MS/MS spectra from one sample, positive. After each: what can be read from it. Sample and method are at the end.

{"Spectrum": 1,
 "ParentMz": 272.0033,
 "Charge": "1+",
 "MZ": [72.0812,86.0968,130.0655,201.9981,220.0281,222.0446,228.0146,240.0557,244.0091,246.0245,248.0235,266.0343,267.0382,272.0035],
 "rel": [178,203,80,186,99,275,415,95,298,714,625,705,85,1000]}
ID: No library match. No confident formula. Mass differences fit CO to 244.0091, CO2 to 228.0146. RT 2.2 min.

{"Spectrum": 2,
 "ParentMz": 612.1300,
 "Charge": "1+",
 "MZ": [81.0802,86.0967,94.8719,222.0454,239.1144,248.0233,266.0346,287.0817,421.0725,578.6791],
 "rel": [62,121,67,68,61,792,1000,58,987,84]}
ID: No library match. Tentative formulas, best first: C20H32NNaO17P+ (83% of fragment height). Fragments with one fitting formula: 86.0967 C5H12N+. RT 2.2 min.

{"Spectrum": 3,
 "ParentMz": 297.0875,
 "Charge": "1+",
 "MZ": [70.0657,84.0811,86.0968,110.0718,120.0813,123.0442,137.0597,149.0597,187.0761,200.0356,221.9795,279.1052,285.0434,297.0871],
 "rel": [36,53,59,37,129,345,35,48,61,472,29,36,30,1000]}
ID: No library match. Tentative formulas, best first: C16H13N2O4+ (77% of fragment height). The first would be C16H12N2O4 as [M+H]+. If C16H13N2O4+: assigned ions: 200.0356 C11H6NO3+, 187.0761 C12H11O2+, 149.0597 C9H9O2+, 137.0597 C8H9O2+, 123.0442 C7H7O2+. RT 2.2 min.

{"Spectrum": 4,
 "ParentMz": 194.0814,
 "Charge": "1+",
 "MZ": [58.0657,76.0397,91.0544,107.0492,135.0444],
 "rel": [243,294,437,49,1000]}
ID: Likely Phenylacetylglycine, O=C(O)CNC(=O)Cc1ccccc1 (C10H11NO3, [M+H]+). Confidence 0.89. RT 1.7 min.
Possible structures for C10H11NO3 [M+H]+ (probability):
89% Phenylacetylglycine, O=C(O)CNC(=O)Cc1ccccc1
11% not listed
Assigned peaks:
135.0444 C8H7O2+ loss of C2H5NO
107.0492 C7H7O+ loss of C3H5NO2
91.0544 C7H7+ benzyl/tropylium
76.0397 C2H6NO2+ loss of C8H6O
58.0657 C3H8N+ loss of C7H4O3

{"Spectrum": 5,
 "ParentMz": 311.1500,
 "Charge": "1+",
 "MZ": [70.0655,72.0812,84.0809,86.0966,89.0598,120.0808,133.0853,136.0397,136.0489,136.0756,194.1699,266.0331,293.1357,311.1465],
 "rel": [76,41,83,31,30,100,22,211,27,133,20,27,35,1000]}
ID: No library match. No confident formula. Fragments with one fitting formula: 120.0808 C8H10N+, 89.0598 C4H9O2+, 86.0966 C5H12N+, 84.0809 C5H10N+, 72.0812 C4H10N+, 70.0655 C4H8N+. Possible markers: 120.0808 (phenylalanine immonium), 84.0809 (lysine or pipecolate immonium), 70.0655 (proline immonium). RT 2.2 min.

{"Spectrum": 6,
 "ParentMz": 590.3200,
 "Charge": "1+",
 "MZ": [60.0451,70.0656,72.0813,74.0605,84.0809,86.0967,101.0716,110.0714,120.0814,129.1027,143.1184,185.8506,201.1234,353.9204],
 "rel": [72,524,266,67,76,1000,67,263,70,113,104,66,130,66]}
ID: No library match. No confident formula. Fragments with one fitting formula: 143.1184 C7H15N2O+, 129.1027 C6H13N2O+, 120.0814 C8H10N+, 110.0714 C5H8N3+, 101.0716 C4H9N2O+, 86.0967 C5H12N+, 84.0809 C5H10N+, 74.0605 C3H8NO+, 72.0813 C4H10N+, 70.0656 C4H8N+, 60.0451 C2H6NO+. Possible markers: 110.0714 (histidine immonium), 86.0967 (leucine or isoleucine immonium), 70.0656 (proline immonium). RT 2.4 min.

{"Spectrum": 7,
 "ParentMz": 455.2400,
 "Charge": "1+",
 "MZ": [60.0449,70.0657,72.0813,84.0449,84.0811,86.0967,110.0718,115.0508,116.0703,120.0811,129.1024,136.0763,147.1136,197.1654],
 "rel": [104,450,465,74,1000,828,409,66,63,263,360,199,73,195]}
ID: Composition C23H31N6O4+; not identified further. Class: Polypeptides. This scan alone may not settle the call. Confidence 0.97. RT 2.5 min.
Assigned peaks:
197.1654 C11H21N2O+
147.1136 C6H15N2O2+
136.0763 C8H10NO+
129.1024 C6H13N2O+
120.0811 C8H10N+
116.0703 C5H10NO2+
115.0508 C4H7N2O2+
110.0718 C5H8N3+
86.0967 C5H12N+
84.0811 C5H10N+
84.0449 C4H6NO+
72.0813 C4H10N+
70.0657 C4H8N+
60.0449 C2H6NO+

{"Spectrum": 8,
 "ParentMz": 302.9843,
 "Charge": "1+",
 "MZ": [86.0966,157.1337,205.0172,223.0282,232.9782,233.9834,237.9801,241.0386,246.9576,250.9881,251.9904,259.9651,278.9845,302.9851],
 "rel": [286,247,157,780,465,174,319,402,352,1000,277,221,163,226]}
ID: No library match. No confident formula. Mass differences fit SO3 to 223.0282. Fragments with one fitting formula: 86.0966 C5H12N+. Possible markers: 86.0966 (leucine or isoleucine immonium). RT 1.4 min.

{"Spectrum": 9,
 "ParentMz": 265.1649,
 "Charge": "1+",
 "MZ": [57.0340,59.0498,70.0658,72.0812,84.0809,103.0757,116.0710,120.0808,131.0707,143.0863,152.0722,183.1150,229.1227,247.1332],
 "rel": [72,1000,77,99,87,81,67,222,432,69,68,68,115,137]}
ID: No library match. Tentative formulas, best first: C12H25O6+ (47% of fragment height). Fragments with one fitting formula: 131.0707 C6H11O3+, 120.0808 C8H10N+, 116.0710 C5H10NO2+, 103.0757 C5H11O2+, 84.0809 C5H10N+, 72.0812 C4H10N+, 70.0658 C4H8N+, 59.0498 C3H7O+, 57.0340 C3H5O+. Possible markers: 120.0808 (phenylalanine immonium). RT 3.0 min.

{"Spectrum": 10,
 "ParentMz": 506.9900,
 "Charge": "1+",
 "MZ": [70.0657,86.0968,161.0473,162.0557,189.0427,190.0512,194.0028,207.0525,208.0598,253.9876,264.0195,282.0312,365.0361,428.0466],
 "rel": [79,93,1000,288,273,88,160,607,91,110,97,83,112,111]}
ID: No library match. No confident formula. Fragments with one fitting formula: 86.0968 C5H12N+, 70.0657 C4H8N+. RT 1.2 min.

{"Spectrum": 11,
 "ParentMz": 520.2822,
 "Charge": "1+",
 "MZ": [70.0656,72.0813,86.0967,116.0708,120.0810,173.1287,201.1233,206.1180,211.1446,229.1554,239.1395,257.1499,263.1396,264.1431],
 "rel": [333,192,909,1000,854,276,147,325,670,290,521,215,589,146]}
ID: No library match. No confident formula. Fragments with one fitting formula: 120.0810 C8H10N+, 116.0708 C5H10NO2+, 86.0967 C5H12N+, 72.0813 C4H10N+, 70.0656 C4H8N+. Possible markers: 120.0810 (phenylalanine immonium), 86.0967 (leucine or isoleucine immonium), 70.0656 (proline immonium). RT 3.0 min.

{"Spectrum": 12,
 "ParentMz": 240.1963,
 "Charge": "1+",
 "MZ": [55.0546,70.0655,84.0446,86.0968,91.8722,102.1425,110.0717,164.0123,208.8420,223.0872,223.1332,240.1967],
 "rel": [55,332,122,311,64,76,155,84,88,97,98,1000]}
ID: Ion formula probably C14H26NO2+. Confidence 0.50. RT 2.6 min.
Assigned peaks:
240.1967 precursor
86.0968 C5H12N+ loss of C9H14O2
84.0446 C4H6NO+ loss of C10H20O
70.0655 C4H8N+ loss of C10H18O2
55.0546 C4H7+ loss of C10H19NO2

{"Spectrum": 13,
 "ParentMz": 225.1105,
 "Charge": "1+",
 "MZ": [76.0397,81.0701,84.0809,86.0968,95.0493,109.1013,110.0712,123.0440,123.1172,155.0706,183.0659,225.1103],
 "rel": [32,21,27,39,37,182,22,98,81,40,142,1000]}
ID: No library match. No confident formula. Fragments with one fitting formula: 155.0706 C8H11O3+, 123.1172 C9H15+, 110.0712 C5H8N3+, 109.1013 C8H13+, 95.0493 C6H7O+, 86.0968 C5H12N+, 84.0809 C5H10N+, 81.0701 C6H9+, 76.0397 C2H6NO2+. Possible markers: 86.0968 (leucine or isoleucine immonium). RT 2.5 min.

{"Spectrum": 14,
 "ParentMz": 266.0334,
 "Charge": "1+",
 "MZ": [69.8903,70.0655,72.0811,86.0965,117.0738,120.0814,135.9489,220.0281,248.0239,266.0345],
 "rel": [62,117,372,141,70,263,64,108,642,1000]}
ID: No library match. Tentative formulas, best first: C8H12NO7S+ (79% of fragment height). The first would be C8H11NO7S as [M+H]+. If C8H12NO7S+: fragments: 248.0239 C8H10NO6S+, 220.0281 C7H10NO5S+, 86.0965 C5H12N+, 72.0811 C4H10N+, 70.0655 C4H8N+. Mass differences fit H2O to 248.0239, CH2O2 to 220.0281. RT 2.1 min.

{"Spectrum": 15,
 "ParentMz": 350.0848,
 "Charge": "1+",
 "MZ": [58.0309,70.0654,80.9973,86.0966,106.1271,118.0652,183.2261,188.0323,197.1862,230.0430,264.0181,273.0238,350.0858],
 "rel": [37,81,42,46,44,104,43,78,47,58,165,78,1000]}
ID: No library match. No confident formula. Mass differences fit C6H10O5 to 188.0323. Fragments with one fitting formula: 118.0652 C8H8N+, 86.0966 C5H12N+, 70.0654 C4H8N+. Possible markers: 86.0966 (leucine or isoleucine immonium), 70.0654 (proline immonium). RT 1.1 min.

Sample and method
Organism or sample type: Mus musculus
Mass spectrometer: Q Exactive
Run details: extract: methanol-water (1:1); method: reverse phase C18, positive ESI, Q Exactive
Dataset: ABX 3D Mouse Plates 1-16
Repository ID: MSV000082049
